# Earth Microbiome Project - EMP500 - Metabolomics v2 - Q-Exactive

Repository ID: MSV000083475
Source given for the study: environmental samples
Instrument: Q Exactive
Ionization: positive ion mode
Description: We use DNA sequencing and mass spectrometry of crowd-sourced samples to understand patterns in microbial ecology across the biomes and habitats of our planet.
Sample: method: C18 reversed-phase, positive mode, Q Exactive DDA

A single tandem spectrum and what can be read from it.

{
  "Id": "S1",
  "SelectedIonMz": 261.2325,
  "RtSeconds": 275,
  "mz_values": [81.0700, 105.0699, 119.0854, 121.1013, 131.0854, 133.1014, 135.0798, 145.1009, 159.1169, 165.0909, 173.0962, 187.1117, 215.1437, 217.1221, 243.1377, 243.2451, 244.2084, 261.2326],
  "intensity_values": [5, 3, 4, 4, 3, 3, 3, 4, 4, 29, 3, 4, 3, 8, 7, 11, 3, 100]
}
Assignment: Fragments with one fitting formula: 159.1169 C12H15+, 145.1009 C11H13+, 133.1014 C10H13+, 131.0854 C10H11+, 121.1013 C9H13+, 119.0854 C9H11+, 105.0699 C8H9+, 81.0700 C6H9+.
